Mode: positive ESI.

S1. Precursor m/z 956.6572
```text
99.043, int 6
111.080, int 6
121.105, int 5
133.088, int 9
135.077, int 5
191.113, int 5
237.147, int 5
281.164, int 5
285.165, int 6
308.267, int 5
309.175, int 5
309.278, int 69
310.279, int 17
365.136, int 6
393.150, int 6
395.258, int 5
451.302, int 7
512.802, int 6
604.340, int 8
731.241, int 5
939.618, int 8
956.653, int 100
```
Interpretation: Best ion formula, uncertain: C50H96NNaO12P+. This ion alone may not settle the call. Retention 7.5 min.

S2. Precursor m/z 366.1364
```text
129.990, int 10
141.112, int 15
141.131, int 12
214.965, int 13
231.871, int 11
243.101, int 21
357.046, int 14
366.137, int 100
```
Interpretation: Best ion formula, uncertain: C18H19F2N2O4+. What was isolated is the M+1 isotope of that ion. Retention 9.7 min.

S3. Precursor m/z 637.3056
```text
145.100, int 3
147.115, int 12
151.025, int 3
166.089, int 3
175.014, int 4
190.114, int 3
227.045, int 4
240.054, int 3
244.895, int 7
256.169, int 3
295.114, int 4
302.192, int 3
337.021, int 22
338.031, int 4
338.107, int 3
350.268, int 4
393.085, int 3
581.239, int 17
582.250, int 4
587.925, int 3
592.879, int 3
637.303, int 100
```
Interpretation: Best ion formula, uncertain: C23H46N6NaO13+. A better scan would help confirm this. Retention 7.5 min.

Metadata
Source: Homo sapiens
Instrument: maXis
Material: skin swab
Title: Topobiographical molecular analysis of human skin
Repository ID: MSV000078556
